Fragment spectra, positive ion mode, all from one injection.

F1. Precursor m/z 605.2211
1. 154.0840[2]
2. 181.0469[3]
3. 249.1164[2]
4. 263.1255[2]
5. 276.0882[2]
6. 291.0793[2]
7. 291.1248[2]
8. 293.1404[3]
9. 307.1137[2]
10. 307.1506[2]
11. 323.1567[2]
12. 337.1049[3] C18H18NaO5+
13. 350.1547[2]
14. 355.1879[2]
15. 365.1425[5]
16. 366.1330[2]
17. 366.1690[2]
18. 371.1654[2]
19. 412.1928[2]
20. 428.1760[3]
21. 428.6750[2]
22. 429.1926[2]
23. 432.1313[2]
24. 468.6707[2]
25. 487.2382[2]
26. 602.2254[3]
27. 602.7042[3]
28. 605.2205[100] C28H38NaO13+ (precursor)
What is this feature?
Tentatively Lyoniresinol 9'-glucoside, COc1cc(C2c3c(cc(OC)c(O)c3OC)CC(CO)C2COC2OC(CO)C(O)C(O)C2O)cc(OC)c1O or a related isomer (C28H38O13, [M+Na]+). This scan alone may not settle the call. (p = 0.53). Eluted at 2.5 min.
Possible structures for C28H38O13 [M+Na]+ (probability): Lyoniresinol 9'-glucoside, COc1cc(C2c3c(cc(OC)c(O)c3OC)CC(CO)C2COC2OC(CO)C(O)C(O)C2O)cc(OC)c1O: 53% | none of these: 47%

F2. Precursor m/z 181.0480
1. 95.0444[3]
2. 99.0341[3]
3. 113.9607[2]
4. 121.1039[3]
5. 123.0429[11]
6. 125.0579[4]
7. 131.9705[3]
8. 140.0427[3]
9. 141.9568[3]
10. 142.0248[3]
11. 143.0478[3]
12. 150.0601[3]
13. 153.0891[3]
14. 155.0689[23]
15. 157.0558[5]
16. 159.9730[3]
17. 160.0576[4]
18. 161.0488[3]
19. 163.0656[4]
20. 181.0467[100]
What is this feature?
Tentative composition C9H9O4+. This scan alone may not settle the call. Eluted at 2.5 min.

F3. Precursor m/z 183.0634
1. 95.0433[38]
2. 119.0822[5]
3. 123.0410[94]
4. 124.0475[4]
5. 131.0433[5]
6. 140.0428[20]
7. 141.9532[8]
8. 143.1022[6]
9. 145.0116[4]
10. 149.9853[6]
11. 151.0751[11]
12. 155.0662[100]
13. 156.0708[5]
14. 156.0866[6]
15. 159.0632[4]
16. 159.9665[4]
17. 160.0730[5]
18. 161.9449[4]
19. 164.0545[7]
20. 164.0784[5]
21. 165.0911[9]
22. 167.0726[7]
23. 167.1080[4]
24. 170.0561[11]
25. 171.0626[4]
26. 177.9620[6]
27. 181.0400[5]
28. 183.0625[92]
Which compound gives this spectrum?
Ion formula C9H11O4+; adduct and structure open. This scan alone may not settle the call. Eluted at 2.6 min.

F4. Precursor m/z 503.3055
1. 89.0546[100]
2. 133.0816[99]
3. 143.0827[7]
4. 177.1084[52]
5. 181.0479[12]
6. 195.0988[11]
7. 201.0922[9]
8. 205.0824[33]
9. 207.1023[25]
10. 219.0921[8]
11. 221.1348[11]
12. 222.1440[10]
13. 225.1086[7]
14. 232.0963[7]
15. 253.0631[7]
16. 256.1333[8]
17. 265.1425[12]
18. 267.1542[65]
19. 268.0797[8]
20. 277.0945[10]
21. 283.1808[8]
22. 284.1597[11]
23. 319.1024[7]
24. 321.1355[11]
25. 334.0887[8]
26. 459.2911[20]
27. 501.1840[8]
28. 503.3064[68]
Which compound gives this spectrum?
Ion formula C22H47O12+; adduct and structure open. This scan alone may not settle the call. Much of the strong signal is not assigned to this ion. Eluted at 2.6 min.

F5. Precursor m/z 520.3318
1. 89.0530[39]
2. 131.0686[15] C6H11O3+
3. 133.0838[60] C6H13O3+
4. 150.0605[16]
5. 177.1115[35] C8H17O4+
6. 181.0479[17] C9H9O4+
7. 207.1011[17] C12H15O3+
8. 219.1030[92]
9. 221.1385[24] C10H21O5+
10. 233.0773[28] C13H13O4+
11. 265.1372[18]
12. 267.1555[81] C15H23O4+
13. 268.0356[19]
14. 277.0636[19]
15. 277.1080[20]
16. 281.1371[32] C15H21O5+
17. 283.1511[16] C15H23O5+
18. 295.1499[15]
19. 297.0542[19]
20. 297.1615[23]
21. 337.0995[38]
22. 343.1196[24]
23. 367.0776[17]
24. 416.1678[17]
25. 487.3142[16]
26. 503.3092[100] C22H47O12+ (NH3 lost)
27. 504.3051[29]
28. 520.3345[85] C22H50NO12+ (precursor)
What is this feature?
Tentative composition C22H50NO12+. (p = 0.58). Eluted at 2.6 min.

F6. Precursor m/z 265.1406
1. 109.0617[4]
2. 147.1142[5]
3. 161.0957[3] C11H13O+
4. 169.0688[3]
5. 171.0373[3]
6. 179.1074[3] C11H15O2+ (C4H6O2 lost)
7. 180.1271[3]
8. 183.1000[3] C10H15O3+ (C5H6O lost)
9. 187.0744[3] C12H11O2+ (C3H10O2 lost)
10. 191.0994[3]
11. 195.0468[6]
12. 200.1153[3]
13. 203.0894[3]
14. 203.1454[3]
15. 207.0988[37] C12H15O3+ (C3H6O lost)
16. 208.1006[5]
17. 209.0753[3]
18. 214.9956[4]
19. 215.0221[3]
20. 218.1310[3]
21. 219.0165[3]
22. 223.0883[4]
23. 247.1277[4]
24. 248.0721[3]
25. 249.1088[11] C14H17O4+ (CH4 lost)
26. 249.1414[4]
27. 256.0799[3]
28. 265.1404[100] C15H21O4+ (precursor)
What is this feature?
Ion formula C15H21O4+; adduct and structure open. This scan alone may not settle the call. (p = 0.90). Eluted at 2.6 min.
Possible structures for C15H20O4 [M+H]+ (probability): Michelenolide, C=C1C(=O)OC2C1CCC1(C)OC1CCC1(C)OC21: 15% | 11,13-Dehydroeriolin, C=C1C(=O)OC2CC3(C)OC3CCC3(C)OC3CC12: 5% | none of these: 80%

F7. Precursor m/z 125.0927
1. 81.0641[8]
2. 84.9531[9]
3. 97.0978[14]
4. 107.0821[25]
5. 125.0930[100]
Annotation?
Tentative composition C6H14NaO+. This scan alone may not settle the call. Eluted at 2.6 min.

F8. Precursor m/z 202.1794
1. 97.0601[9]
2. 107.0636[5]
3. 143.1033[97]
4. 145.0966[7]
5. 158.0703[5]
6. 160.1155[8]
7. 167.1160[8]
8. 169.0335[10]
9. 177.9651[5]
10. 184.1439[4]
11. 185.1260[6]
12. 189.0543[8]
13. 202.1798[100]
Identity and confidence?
Ion formula C11H24NO2+; adduct and structure open. This scan alone may not settle the call. Eluted at 2.6 min.

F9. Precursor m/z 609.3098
1. 116.0689[3]
2. 120.0676[4]
3. 187.0984[4]
4. 220.1386[4]
5. 249.1104[16]
6. 259.9766[4]
7. 265.1377[4] C13H22NaO4+
8. 267.1216[12]
9. 268.1555[4]
10. 277.1292[4] C12H21O7+
11. 287.1284[4] C17H19O4+
12. 293.1369[8]
13. 307.1454[4]
14. 309.1434[4]
15. 310.1027[5]
16. 323.1437[4]
17. 335.1393[4]
18. 337.1043[7]
19. 338.1147[5]
20. 365.1294[7] C11H25O13+
21. 401.1480[4]
22. 441.1496[5]
23. 496.1304[4]
24. 547.1326[4]
25. 563.2221[4]
26. 607.1950[4]
27. 607.2358[5]
28. 609.3073[100] C26H50NaO14+ (precursor)
Which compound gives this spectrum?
Likely formula C26H50O14 ([M+Na]+, ion C26H50NaO14+). Another ion of the same compound would help confirm this. (p = 0.82). Eluted at 2.6 min.

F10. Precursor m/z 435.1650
1. 137.0536[6]
2. 161.0938[7] C11H13O+
3. 161.1183[7]
4. 167.0675[100]
5. 179.0665[11]
6. 181.0484[63] C9H9O4+
7. 183.0530[8]
8. 187.0741[7] C12H11O2+
9. 191.0665[6]
10. 219.1018[13] C13H15O3+
11. 221.0750[8]
12. 233.0774[17] C13H13O4+
13. 233.1109[6]
14. 235.0621[10]
15. 235.0953[22] C13H15O4+
16. 245.0728[6]
17. 251.0918[9] C13H15O5+
18. 273.1313[6] C13H21O6+
19. 297.1409[6]
20. 323.1071[6]
21. 387.1507[12]
22. 388.1440[13]
23. 399.1418[18] C22H23O7+ (2 H2O lost)
24. 405.1659[8]
25. 417.1535[82] C22H25O8+ (H2O lost)
26. 418.1570[23]
27. 433.2118[6]
28. 433.2525[8]
Best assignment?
Ion formula C22H27O9+; adduct and structure open. Class: Furanoid lignans. (p = 1.00). Eluted at 2.6 min.

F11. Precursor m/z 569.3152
1. 156.0054[1]
2. 181.0532[1]
3. 187.0708[1]
4. 249.0661[1]
5. 249.1111[17]
6. 250.1131[3]
7. 251.1393[1]
8. 267.1243[10] C14H19O5+
9. 268.1226[1]
10. 281.1342[1]
11. 283.1459[1]
12. 285.0224[11]
13. 286.0231[1]
14. 287.0204[2]
15. 293.1473[1]
16. 319.0697[1]
17. 325.1600[1]
18. 326.2029[1]
19. 333.1310[1]
20. 337.1022[2]
21. 365.1260[1] C11H25O13+
22. 449.1631[1]
23. 461.1719[1]
24. 492.6907[1]
25. 495.1575[3]
26. 506.1838[2]
27. 506.6852[1]
28. 569.3139[100] C24H50NaO13+ (precursor)
What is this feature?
[M+Na]+ of C24H50O13, probably dodecaethylene glycol, OCCOCCOCCOCCOCCOCCOCCOCCOCCOCCOCCOCCO. Another ion of the same compound would help confirm this. (p = 0.78). Eluted at 2.6 min.

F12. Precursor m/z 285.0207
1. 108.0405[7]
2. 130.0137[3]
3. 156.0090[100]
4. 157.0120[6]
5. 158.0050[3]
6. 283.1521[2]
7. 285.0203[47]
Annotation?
[M+H]+ of C10H9ClN4O2S, probably Sulfachloropyridazine, Nc1ccc(S(=O)(=O)Nc2ccc(Cl)nn2)cc1. Class: Benzene and substituted derivatives. (p = 0.89). Eluted at 2.6 min.
Possible structures for C10H9ClN4O2S [M+H]+ (probability): Sulfachloropyridazine, Nc1ccc(S(=O)(=O)Nc2ccc(Cl)nn2)cc1: 89% | Sulfaclozine, Nc1ccc(S(=O)(=O)Nc2cncc(Cl)n2)cc1: 4% | none of these: 7%

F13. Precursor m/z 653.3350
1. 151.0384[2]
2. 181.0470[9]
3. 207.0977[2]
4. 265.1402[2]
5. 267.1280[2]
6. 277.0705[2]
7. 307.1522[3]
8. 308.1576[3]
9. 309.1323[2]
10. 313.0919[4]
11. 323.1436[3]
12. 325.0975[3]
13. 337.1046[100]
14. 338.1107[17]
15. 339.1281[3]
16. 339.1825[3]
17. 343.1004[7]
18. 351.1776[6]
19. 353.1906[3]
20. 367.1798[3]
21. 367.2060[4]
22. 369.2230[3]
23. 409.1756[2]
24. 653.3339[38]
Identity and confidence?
Tentative composition C28H54NaO15+. Another ion of the same compound would help confirm this. (p = 0.61). Eluted at 2.6 min.

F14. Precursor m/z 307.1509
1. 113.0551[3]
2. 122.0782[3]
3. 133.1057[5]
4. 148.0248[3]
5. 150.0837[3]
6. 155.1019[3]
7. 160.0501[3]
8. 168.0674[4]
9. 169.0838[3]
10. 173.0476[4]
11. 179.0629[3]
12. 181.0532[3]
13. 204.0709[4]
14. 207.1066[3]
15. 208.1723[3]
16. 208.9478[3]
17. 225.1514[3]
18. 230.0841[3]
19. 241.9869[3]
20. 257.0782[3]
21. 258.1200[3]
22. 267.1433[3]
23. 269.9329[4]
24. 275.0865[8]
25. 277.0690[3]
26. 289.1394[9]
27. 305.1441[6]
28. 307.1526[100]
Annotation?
Tentative composition C17H23O5+. This scan alone may not settle the call. Eluted at 2.7 min.

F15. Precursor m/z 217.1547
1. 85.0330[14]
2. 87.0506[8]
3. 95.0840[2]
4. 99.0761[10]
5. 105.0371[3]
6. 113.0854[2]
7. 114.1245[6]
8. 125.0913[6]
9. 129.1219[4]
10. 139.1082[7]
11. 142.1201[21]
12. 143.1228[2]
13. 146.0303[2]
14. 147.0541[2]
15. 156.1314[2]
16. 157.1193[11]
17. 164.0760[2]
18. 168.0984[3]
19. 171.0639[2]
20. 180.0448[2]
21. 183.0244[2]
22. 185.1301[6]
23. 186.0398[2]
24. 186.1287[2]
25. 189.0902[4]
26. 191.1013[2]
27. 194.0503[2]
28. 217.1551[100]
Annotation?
Likely formula C10H20N2O3 ([M+H]+, ion C10H21N2O3+). Eluted at 2.7 min.

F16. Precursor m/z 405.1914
1. 123.0370[3]
2. 131.0450[4]
3. 151.0722[3]
4. 153.0491[2]
5. 161.0574[7] C10H9O2+
6. 163.0746[9] C10H11O2+
7. 167.0681[100] C9H11O3+
8. 168.0716[8]
9. 177.0872[4]
10. 179.0705[5] C10H11O3+
11. 180.0730[3]
12. 181.0835[6] C10H13O3+
13. 187.0730[3]
14. 191.0774[2]
15. 193.0848[33] C11H13O3+
16. 194.0899[3]
17. 201.0851[3]
18. 205.0796[3]
19. 219.1008[5] C13H15O3+
20. 240.0804[3]
21. 251.1301[4]
22. 308.0907[2]
23. 323.1272[11] C20H19O4+ (C2H10O3 lost)
24. 355.1559[18] C21H23O5+ (CH6O2 lost)
25. 356.1625[5]
26. 387.1799[21] C22H27O6+ (H2O lost)
27. 388.1805[3]
28. 405.1947[21]
Identity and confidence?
Likely formula C22H28O7 ([M+H]+, ion C22H29O7+). (p = 0.83). Eluted at 2.7 min.
Possible structures (probability): 5,5'-Dimethoxysecoisolariciresinol, COc1cc(CC(CO)C(CO)Cc2cc(OC)c(O)c(OC)c2)cc(OC)c1O as [M+H-H2O]+: 8% | COc1cc(CC2COCC2Cc2cc(OC)c(O)c(OC)c2)cc(OC)c1O as [M+H]+ (in silico): 7% | COc1cc(CCC(=O)CC(O)CCc2cc(OC)c(O)c(OC)c2)ccc1O as [M+H]+: 4% | COc1cc(CCC2CC(O)CC(c3cc(OC)c(O)c(OC)c3)O2)ccc1O as [M+H]+: 4% | none of these: 77%

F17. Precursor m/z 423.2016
1. 131.0440[2]
2. 151.0728[3]
3. 161.0565[3]
4. 163.0728[12]
5. 167.0678[100] C9H11O3+
6. 168.0723[8]
7. 169.0727[2]
8. 177.0896[2]
9. 179.0678[3]
10. 181.0851[6] C10H13O3+
11. 193.0840[24] C11H13O3+
12. 205.0837[2]
13. 233.1167[6] C14H17O3+
14. 237.1089[4]
15. 251.1266[3]
16. 323.1285[5] C20H19O4+
17. 355.1542[17] C21H23O5+ (CH8O3 lost)
18. 356.1577[4]
19. 387.1805[13] C22H27O6+ (2 H2O lost)
20. 405.1931[10] C22H29O7+ (H2O lost)
21. 406.1956[3]
Best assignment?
Tentatively 5,5'-Dimethoxysecoisolariciresinol, COc1cc(CC(CO)C(CO)Cc2cc(OC)c(O)c(OC)c2)cc(OC)c1O (C22H30O8, [M+H]+). Class: Dibenzylbutane lignans. (p = 0.58). Eluted at 2.7 min.
Possible structures for C22H30O8 [M+H]+ (probability): 5,5'-Dimethoxysecoisolariciresinol, COc1cc(CC(CO)C(CO)Cc2cc(OC)c(O)c(OC)c2)cc(OC)c1O: 58% | none of these: 42%

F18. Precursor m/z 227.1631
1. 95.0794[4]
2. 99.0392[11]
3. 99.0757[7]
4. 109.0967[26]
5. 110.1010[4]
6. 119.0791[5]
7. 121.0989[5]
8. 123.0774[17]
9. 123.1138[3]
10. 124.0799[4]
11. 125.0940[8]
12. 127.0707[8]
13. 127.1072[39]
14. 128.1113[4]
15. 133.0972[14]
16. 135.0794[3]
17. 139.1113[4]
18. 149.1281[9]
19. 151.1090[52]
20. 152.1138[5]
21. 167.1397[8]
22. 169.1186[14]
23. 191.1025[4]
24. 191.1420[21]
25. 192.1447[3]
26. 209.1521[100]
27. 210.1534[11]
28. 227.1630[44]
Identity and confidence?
Tentative composition C13H23O3+. This scan alone may not settle the call. Eluted at 2.7 min.

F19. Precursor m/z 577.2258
1. 151.0394[5] C8H7O3+
2. 169.0433[2]
3. 201.1131[2] C10H17O4+
4. 210.1634[1]
5. 243.0318[2] C6H11O10+
6. 261.1047[1]
7. 262.1648[1]
8. 267.1541[31] C13H24NaO4+
9. 268.1608[1]
10. 275.0845[1]
11. 299.1786[1]
12. 301.1556[1]
13. 313.0930[1] C14H17O8+
14. 315.0846[2]
15. 316.0583[5]
16. 317.0702[4] C9H17O12+
17. 321.1111[2]
18. 325.1941[1]
19. 337.1066[11]
20. 337.1956[2]
21. 365.1374[3]
22. 383.1235[2]
23. 408.1980[2]
24. 486.3369[1]
25. 491.1256[1]
26. 574.2203[2]
27. 575.2131[5]
28. 577.2266[100] C27H38NaO12+ (precursor)
Identity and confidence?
Likely formula C27H38O12 ([M+Na]+, ion C27H38NaO12+). Another ion of the same compound would help confirm this. (p = 0.77). Eluted at 2.7 min.

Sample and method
Organism: Homo sapiens
Acquired on: maXis
Run details: material: skin; clinical group: healthy
Data set: DrugMetabolism
MassIVE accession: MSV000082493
